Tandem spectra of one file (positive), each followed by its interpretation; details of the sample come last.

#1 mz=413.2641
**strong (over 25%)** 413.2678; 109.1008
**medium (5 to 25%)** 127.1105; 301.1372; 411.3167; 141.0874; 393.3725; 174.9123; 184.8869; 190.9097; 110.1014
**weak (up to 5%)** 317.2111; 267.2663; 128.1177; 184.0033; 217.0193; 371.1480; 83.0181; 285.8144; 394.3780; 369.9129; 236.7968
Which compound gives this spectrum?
Ion formula probably C24H38NaO4+. This scan alone may not settle the call. Retention 12.0 min.

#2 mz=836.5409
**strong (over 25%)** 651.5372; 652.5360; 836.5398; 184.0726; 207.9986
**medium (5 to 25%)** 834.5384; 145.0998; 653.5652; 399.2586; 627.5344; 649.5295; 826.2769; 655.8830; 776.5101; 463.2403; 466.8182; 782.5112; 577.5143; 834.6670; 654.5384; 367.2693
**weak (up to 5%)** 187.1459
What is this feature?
Ion formula probably C46H79NO10P+. Retention 13.2 min.

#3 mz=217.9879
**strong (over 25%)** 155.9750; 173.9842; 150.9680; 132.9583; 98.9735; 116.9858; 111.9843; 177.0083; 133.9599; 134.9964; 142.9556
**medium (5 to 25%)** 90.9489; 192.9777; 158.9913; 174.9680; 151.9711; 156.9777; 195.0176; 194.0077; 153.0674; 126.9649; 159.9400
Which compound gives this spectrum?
Likely inorganic or metal-containing ion. (p = 0.80). Retention 15.0 min.

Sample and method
Mass spectrometer: maXis
Study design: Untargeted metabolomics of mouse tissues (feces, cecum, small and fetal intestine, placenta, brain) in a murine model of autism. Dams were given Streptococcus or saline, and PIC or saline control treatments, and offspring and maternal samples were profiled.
This injection: run type: pooled QC
Project: CalTech murine model autism study
Repository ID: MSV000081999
